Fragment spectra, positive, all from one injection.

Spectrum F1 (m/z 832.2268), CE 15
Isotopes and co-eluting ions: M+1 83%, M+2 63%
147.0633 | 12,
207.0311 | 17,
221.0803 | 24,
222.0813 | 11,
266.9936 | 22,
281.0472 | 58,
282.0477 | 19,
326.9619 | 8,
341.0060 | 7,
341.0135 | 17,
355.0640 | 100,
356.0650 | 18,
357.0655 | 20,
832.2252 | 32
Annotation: Likely siloxane background ion. Estimated probability 0.95. Observed at 984 s.

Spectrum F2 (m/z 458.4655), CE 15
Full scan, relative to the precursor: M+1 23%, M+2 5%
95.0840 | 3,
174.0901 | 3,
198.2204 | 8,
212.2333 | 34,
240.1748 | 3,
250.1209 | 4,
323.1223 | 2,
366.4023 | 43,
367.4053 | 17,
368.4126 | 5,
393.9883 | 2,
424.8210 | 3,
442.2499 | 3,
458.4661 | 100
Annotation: Tentative composition C32H60N+. A better scan would help confirm this. Observed at 984 s.

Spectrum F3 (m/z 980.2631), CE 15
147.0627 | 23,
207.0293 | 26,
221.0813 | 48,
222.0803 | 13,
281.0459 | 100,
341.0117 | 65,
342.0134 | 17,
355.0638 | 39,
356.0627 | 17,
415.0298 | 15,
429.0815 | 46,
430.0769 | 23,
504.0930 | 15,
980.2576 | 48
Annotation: Likely siloxane background ion. A better scan would help confirm this. Estimated probability 0.89. Observed at 986 s.

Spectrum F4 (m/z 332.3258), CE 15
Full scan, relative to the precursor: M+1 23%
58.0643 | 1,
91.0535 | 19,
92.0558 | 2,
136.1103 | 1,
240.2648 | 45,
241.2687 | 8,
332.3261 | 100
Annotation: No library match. Ranked ion formulas (unconfirmed): C18H42N3O2+ (83% of fragment height). Observed at 986 s.

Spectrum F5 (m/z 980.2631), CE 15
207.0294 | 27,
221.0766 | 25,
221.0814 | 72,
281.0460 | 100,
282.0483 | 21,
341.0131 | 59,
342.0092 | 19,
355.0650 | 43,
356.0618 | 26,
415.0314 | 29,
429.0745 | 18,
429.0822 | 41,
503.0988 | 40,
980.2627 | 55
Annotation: Likely siloxane background ion. A better scan would help confirm this. Estimated probability 0.90. Observed at 987 s.

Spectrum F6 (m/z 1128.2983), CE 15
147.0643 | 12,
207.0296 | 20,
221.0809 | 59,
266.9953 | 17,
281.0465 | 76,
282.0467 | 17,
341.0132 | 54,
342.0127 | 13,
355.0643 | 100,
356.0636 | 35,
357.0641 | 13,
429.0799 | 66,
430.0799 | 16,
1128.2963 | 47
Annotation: Likely siloxane background ion. Estimated probability 0.95. Observed at 987 s.

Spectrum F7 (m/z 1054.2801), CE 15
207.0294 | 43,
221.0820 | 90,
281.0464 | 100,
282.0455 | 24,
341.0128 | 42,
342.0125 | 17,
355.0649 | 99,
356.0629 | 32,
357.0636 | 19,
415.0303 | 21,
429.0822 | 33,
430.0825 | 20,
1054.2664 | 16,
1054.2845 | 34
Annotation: Likely siloxane background ion. A better scan would help confirm this. Estimated probability 0.91. Observed at 987 s.

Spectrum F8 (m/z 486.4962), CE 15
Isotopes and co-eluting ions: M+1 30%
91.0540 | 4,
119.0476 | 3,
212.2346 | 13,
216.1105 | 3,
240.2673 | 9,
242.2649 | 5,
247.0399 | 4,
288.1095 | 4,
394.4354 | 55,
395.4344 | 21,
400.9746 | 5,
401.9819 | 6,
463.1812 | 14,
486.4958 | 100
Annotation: Likely formula C34H64N ([M]+, ion C34H64N+). Likely class: Benzene and substituted derivatives. A better scan would help confirm this. Estimated probability 0.81. Observed at 987 s.
Peak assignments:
486.4958 C34H64N+ (precursor)
394.4354 C27H56N+ (loss of C7H8)
240.2673 C16H34N+
212.2346 C14H30N+
91.0540 C7H7+
Ranked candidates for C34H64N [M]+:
benzyl-methyl-di(tridecyl)azanium, CCCCCCCCCCCCC[N+](C)(CCCCCCCCCCCCC)Cc1ccccc1 (16%)
CCCCCCCCCCCCCC[N+](C)(CCCCCCCCCCCC)Cc1ccccc1 (in silico) (12%)
not listed (72%)

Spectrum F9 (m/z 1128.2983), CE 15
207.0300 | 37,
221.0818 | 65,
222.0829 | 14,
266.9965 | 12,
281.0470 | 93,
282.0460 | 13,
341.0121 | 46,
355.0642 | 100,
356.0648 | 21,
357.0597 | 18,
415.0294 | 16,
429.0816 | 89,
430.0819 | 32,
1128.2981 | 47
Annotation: Likely siloxane background ion. Estimated probability 0.95. Observed at 987 s.

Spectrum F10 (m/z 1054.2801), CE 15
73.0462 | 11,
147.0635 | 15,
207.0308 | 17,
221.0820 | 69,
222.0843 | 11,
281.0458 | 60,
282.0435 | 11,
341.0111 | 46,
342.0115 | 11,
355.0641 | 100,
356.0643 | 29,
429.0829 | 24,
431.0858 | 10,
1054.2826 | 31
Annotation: Likely siloxane background ion. A better scan would help confirm this. Estimated probability 0.91. Observed at 988 s.

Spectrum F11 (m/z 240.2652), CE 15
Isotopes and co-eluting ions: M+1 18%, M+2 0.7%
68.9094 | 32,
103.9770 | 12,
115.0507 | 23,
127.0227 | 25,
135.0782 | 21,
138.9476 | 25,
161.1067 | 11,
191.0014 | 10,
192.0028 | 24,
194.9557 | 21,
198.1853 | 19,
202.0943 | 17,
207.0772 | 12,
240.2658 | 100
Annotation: Ion formula C16H34N+; adduct and structure open. Possibly formed in the source. Some main peaks are unassigned, so the spectrum may be mixed. Observed at 990 s.

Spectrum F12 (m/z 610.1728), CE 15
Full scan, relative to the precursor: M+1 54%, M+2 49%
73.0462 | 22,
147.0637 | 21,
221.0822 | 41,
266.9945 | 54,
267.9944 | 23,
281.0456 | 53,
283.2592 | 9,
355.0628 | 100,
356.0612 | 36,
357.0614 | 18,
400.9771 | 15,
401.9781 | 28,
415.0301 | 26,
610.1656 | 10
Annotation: Likely siloxane background ion. Estimated probability 0.95. Observed at 991 s.

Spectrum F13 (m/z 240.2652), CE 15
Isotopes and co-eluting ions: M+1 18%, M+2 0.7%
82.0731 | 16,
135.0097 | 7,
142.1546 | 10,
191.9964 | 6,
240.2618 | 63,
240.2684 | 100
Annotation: Ion formula C16H34N+; adduct and structure open. Possibly formed in the source. Observed at 991 s.

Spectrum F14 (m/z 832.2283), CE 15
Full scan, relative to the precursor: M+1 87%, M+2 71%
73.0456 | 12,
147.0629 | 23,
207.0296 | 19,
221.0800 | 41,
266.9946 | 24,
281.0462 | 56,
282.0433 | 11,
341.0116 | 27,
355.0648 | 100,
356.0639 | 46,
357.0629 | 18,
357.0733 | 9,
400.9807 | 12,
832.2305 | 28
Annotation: Likely siloxane background ion. Estimated probability 0.95. Observed at 994 s.

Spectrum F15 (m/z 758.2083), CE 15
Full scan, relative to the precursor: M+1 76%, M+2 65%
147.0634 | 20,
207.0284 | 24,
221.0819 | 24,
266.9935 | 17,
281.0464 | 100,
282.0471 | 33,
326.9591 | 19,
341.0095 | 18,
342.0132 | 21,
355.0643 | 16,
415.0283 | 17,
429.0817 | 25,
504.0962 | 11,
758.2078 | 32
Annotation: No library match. Ranked ion formulas (unconfirmed): C32H40NO20+ (100% of fragment height); C39H36NO15+ (100% of fragment height). Observed at 995 s.

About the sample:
Mass spectrometer: Waters SYNAPT G2-S
